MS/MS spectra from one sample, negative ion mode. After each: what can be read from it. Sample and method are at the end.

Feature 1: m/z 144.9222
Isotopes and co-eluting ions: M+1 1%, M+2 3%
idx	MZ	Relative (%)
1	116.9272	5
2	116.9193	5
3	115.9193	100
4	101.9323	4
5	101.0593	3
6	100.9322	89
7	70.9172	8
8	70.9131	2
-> Reads as inorganic or metal-containing ion. (p = 0.80). Observed at 2427 s. Energy setting: 21.5.

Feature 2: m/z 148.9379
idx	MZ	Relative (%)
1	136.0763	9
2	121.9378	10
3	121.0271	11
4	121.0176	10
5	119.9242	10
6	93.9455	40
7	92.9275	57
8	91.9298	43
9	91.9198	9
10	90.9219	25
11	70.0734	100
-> Reads as inorganic or metal-containing ion. (p = 0.80) The spectrum may be mixed. Observed at 2428 s. Energy setting: 21.5.

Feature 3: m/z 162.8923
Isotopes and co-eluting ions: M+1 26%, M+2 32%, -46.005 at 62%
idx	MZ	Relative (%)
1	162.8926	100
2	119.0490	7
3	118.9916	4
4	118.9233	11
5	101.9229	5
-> Reads as inorganic or metal-containing ion. A better scan would help confirm this. (p = 0.78). Observed at 2428 s. Energy setting: 21.5.

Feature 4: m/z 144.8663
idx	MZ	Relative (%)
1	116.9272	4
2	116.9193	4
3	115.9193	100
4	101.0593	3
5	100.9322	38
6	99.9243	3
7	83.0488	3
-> Reads as inorganic or metal-containing ion. (p = 0.80) The spectrum may be mixed. Observed at 2428 s. Energy setting: 21.5.

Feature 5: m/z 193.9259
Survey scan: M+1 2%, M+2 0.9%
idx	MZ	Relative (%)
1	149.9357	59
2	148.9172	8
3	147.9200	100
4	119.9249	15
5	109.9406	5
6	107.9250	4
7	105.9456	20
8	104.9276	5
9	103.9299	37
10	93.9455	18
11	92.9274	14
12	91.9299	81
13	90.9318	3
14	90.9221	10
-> Reads as inorganic or metal-containing ion. (p = 0.80). Observed at 2428 s. Energy setting: 21.5.

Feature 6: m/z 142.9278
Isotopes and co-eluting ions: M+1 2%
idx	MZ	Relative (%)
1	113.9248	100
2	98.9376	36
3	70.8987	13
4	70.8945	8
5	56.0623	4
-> Reads as inorganic or metal-containing ion. (p = 0.80). Observed at 2429 s. Energy setting: 21.5.

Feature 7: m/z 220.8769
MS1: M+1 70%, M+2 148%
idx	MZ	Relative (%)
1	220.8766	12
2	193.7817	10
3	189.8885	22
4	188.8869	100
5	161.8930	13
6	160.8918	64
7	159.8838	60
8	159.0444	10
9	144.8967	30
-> Reads as inorganic or metal-containing ion. (p = 0.80). Observed at 2429 s. Energy setting: 21.5.

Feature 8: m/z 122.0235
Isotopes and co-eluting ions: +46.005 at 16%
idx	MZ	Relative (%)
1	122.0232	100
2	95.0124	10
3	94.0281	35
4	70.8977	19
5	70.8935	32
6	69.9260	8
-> Reads as inorganic or metal-containing ion. A better scan would help confirm this. (p = 0.78). Observed at 2429 s. Energy setting: 21.5.

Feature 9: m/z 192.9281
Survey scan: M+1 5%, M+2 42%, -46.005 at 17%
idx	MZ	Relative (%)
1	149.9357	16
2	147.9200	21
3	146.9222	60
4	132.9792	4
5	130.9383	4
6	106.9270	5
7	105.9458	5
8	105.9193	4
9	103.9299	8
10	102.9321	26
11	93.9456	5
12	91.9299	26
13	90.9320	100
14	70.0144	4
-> Reads as inorganic or metal-containing ion. (p = 0.80). Observed at 2430 s. Energy setting: 21.5.

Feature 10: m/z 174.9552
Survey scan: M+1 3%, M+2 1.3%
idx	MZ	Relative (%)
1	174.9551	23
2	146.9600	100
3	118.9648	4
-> Reads as inorganic or metal-containing ion. (p = 0.80). Observed at 2430 s. Energy setting: 21.5.

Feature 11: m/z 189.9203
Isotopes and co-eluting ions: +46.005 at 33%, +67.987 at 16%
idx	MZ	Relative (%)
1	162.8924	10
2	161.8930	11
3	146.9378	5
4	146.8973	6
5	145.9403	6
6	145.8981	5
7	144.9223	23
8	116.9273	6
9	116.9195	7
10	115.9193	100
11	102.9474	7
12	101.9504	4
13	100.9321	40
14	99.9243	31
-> Reads as inorganic or metal-containing ion. (p = 0.80). Observed at 2430 s. Energy setting: 21.5.

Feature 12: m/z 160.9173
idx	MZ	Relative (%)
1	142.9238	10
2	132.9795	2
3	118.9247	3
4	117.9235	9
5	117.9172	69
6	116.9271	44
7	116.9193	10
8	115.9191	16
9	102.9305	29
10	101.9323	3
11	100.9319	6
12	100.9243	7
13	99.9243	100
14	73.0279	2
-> Reads as inorganic or metal-containing ion. (p = 0.80) The spectrum may be mixed. Observed at 2431 s. Energy setting: 21.5.

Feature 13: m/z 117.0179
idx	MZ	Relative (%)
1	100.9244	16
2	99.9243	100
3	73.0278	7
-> Reads as inorganic or metal-containing ion. (p = 0.80) The spectrum may be mixed. Observed at 2431 s. Energy setting: 21.5.

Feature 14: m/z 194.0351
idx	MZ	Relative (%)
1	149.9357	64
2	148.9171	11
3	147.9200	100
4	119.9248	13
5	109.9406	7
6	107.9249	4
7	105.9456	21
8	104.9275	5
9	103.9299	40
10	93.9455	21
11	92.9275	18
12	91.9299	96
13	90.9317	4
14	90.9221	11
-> Reads as inorganic or metal-containing ion. (p = 0.80) The spectrum may be mixed. Observed at 2431 s. Energy setting: 21.5.

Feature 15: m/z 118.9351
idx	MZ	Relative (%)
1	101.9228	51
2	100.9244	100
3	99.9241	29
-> Reads as inorganic or metal-containing ion. A better scan would help confirm this. (p = 0.78) The spectrum may be mixed. Observed at 2431 s. Energy setting: 21.5.

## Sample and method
Source: Solanum lycopersicum
MS platform: Thermo Q Exactive Plus Orbitrap
Material: roots
Treatment: hypoxia (48 h waterlogging)
Strain: Moneymaker
Method: C30 reversed phase, negative mode
Extract: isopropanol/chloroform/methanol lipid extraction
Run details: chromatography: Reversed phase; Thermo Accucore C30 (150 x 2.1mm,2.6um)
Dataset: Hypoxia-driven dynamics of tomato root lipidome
